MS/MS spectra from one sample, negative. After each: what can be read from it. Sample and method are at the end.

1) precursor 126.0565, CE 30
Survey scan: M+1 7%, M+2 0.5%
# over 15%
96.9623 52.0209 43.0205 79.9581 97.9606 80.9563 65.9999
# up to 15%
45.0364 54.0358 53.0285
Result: Ion formula C6H8NO2-; adduct and structure open. A better scan would help confirm this. Some main peaks are unassigned, so the spectrum may be mixed. Retention 0.5 min.

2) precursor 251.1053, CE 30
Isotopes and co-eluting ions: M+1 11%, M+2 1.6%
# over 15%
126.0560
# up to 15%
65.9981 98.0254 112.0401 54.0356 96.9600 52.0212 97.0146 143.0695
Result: Ion formula probably C12H15N2O4-. Retention 0.5 min.
Annotated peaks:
- 126.0560 C6H8NO2-
- 98.0254 C4H4NO2-
- 65.9981 C3NO-

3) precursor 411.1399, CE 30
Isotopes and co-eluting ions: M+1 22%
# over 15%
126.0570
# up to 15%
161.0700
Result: Small ions: 126.0570 C6H8NO2-. Ranked ion formulas (unconfirmed): C18H23N2O9- 0.42. Retention 0.5 min.

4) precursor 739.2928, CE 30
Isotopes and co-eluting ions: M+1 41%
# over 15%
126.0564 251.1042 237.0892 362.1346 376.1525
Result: Ranked ion formulas (unconfirmed): C34H47N2O16- 0.15. Retention 0.6 min.

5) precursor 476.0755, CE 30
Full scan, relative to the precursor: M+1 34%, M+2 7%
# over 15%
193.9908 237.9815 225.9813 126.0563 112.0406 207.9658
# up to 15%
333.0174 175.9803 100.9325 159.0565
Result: Small ions: 112.0406 C5H6NO2-. Ranked ion formulas (unconfirmed): C20H18N3O9S- 0.11. Retention 0.6 min.

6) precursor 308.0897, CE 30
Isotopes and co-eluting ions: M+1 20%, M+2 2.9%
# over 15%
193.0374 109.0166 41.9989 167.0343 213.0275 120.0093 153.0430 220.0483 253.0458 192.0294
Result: C13H14N3O6-; most likely C13H15N3O6 as [M-H]-. No structure assigned. A better scan would help confirm this. Retention 0.6 min.
Annotated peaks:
- 253.0458 C10H9N2O6-
- 192.0294 C9H6NO4-
- 167.0343 C8H7O4-
- 41.9989 CNO-

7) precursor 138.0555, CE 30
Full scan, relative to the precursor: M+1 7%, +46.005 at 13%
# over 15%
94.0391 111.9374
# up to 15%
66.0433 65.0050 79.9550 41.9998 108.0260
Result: Ion formula probably C7H8NO2-. Some main peaks are unassigned, so the spectrum may be mixed. Retention 0.6 min.

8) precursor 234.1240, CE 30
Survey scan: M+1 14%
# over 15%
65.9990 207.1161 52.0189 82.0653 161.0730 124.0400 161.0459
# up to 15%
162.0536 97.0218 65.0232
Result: C12H16N3O2-; most likely C12H17N3O2 as [M-H]-. No structure assigned. Retention 0.6 min.
Annotated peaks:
- 161.0730 C9H9N2O-
- 124.0400 C6H6NO2-
- 82.0653 C5H8N-
- 65.9990 C3NO-
- 52.0189 C3H2N-

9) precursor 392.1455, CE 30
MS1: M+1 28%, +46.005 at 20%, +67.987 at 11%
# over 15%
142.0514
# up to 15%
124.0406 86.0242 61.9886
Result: Ranked ion formulas (unconfirmed): C18H22N3O7- 0.64; C16H27NO8P- 0.27. The first would be C18H23N3O7 as [M-H]-. Under C18H22N3O7-: assigned ions: 142.0514 C6H8NO3-, 124.0406 C6H6NO2-, 86.0242 C3H4NO2-. Retention 0.6 min.

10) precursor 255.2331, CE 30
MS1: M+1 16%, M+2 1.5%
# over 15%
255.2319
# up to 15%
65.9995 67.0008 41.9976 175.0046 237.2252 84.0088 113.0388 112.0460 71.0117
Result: Ion formula probably C16H31O2-. Retention 0.6 min.

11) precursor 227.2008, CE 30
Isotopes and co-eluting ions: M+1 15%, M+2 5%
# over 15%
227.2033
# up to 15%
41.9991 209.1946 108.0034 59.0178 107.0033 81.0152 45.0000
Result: Ion formula probably C14H27O2-. Retention 0.6 min.

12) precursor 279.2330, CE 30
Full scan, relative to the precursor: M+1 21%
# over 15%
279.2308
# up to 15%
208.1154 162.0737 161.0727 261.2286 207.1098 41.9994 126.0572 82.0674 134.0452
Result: Ion formula probably C18H31O2-. A better scan would help confirm this. Retention 0.6 min.

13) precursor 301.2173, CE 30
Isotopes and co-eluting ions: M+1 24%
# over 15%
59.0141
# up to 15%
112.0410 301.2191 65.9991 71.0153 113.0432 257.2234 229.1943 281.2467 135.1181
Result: Tentatively the lipid FA 20:5 (C20H30O2, [M-H]-). Retention 0.6 min.
Annotated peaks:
- 301.2191 precursor
- 229.1943 C17H25-
- 135.1181 C10H15-
- 71.0153 C3H3O2-
- 59.0141 C2H3O2-

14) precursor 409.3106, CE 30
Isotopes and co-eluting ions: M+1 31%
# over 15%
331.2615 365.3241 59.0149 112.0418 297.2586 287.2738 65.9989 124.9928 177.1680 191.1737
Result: Ion formula probably C28H41O2-. Retention 0.6 min.
Annotated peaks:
- 365.3241 C27H41-
- 331.2615 C22H35O2-
- 297.2586 C22H33-
- 287.2738 C21H35-
- 59.0149 C2H3O2-

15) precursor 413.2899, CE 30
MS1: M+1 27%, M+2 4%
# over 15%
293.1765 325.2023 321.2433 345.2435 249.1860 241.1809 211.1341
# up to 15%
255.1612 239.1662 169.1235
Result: Ion formula probably C23H41O6-. Retention 0.6 min.
Annotated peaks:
- 345.2435 C22H33O3-
- 325.2023 C18H29O5-
- 321.2433 C20H33O3-
- 255.1612 C14H23O4-
- 249.1860 C16H25O2-
- 241.1809 C14H25O3-
- 239.1662 C14H23O3-
- 211.1341 C12H19O3-
- 169.1235 C10H17O2-

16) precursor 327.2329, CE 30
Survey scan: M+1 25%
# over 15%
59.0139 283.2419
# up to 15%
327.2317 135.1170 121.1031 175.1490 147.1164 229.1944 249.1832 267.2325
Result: Tentatively the lipid FA 22:6 (C22H32O2, [M-H]-). Retention 0.6 min.
Annotated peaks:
- 327.2317 precursor
- 283.2419 C21H31-
- 249.1832 C16H25O2-
- 229.1944 C17H25-
- 175.1490 C13H19-
- 147.1164 C11H15-
- 135.1170 C10H15-
- 121.1031 C9H13-
- 59.0139 C2H3O2-

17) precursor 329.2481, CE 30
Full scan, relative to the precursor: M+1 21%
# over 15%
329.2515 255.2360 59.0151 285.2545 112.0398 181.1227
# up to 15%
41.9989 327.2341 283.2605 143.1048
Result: Ion formula C22H33O2-; adduct and structure open. A better scan would help confirm this. Retention 0.6 min.

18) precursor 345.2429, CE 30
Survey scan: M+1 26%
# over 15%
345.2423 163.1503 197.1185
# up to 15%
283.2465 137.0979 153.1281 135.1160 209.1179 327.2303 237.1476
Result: Tentatively the lipid FA 22:5;O (C22H34O3, [M-H]-). Retention 0.6 min.
Annotated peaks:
- 345.2423 precursor
- 327.2303 C22H31O2-
- 237.1476 C14H21O3-
- 209.1179 C12H17O3-
- 197.1185 C11H17O3-
- 163.1503 C12H19-
- 153.1281 C10H17O-
- 137.0979 C9H13O-

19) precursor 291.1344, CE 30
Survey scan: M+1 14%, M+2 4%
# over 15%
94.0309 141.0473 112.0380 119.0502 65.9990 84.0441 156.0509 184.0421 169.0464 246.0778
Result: Precursor loses C2H7N to 246.0778. Retention 0.7 min.

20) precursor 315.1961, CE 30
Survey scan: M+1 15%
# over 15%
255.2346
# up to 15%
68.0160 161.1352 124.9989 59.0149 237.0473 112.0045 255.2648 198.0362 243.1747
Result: Ion formula C20H27O3-; adduct and structure open. Another ion of the same compound would help confirm this. Some main peaks are unassigned, so the spectrum may be mixed. Retention 0.7 min.

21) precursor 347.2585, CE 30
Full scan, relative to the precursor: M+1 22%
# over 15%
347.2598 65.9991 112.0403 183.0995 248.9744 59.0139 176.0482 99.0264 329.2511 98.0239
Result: Ion formula probably C22H35O3-. Some main peaks are unassigned, so the spectrum may be mixed. Retention 0.7 min.

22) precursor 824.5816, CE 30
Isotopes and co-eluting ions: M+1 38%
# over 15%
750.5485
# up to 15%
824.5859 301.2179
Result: Ion formula C46H83NO9P-; adduct and structure open. Retention 0.7 min.

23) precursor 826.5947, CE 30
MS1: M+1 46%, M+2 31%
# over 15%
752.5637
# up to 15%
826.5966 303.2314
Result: Ion formula C46H85NO9P-; adduct and structure open. Retention 0.7 min.

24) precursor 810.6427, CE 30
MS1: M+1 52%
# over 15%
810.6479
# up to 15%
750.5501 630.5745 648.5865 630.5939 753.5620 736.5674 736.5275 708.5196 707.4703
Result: Precursor loses C6H10O5 to 648.5865, C6H12O6 to 630.5745. Retention 0.7 min.

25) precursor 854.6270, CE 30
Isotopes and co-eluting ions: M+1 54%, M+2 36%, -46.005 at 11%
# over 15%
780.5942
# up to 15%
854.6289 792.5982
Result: Ion formula probably C48H89NO9P-. Retention 0.7 min.

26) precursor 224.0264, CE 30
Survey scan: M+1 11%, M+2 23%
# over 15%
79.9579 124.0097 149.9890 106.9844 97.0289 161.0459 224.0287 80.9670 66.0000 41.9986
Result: No annotation. Retention 0.7 min.

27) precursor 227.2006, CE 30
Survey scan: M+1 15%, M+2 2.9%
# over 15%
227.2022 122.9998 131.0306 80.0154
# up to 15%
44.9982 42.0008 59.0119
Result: Ion formula probably C14H27O2-. A better scan would help confirm this. Some main peaks are unassigned, so the spectrum may be mixed. Retention 0.7 min.

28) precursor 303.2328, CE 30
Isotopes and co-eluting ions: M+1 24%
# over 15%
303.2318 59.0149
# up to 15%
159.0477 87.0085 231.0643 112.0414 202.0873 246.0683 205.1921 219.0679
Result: Ion formula C20H31O2-; adduct and structure open. A better scan would help confirm this. Retention 0.7 min.

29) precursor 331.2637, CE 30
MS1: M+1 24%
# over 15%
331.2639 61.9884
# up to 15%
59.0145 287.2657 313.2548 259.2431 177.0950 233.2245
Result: Ion formula C22H35O2-; adduct and structure open. A better scan would help confirm this. Retention 0.7 min.

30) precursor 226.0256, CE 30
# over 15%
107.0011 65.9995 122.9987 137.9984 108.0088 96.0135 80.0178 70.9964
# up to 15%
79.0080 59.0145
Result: Small ions: 59.0145 C2H3O2-. The spectrum may be mixed. Retention 0.7 min.

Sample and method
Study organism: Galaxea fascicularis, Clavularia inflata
MS platform: ABI Sciex 6600 TripleTOF
Treatment: control (27 °C)
Method: HILIC, negative mode
Material: whole coral holobiont
Time: 72 h
Study: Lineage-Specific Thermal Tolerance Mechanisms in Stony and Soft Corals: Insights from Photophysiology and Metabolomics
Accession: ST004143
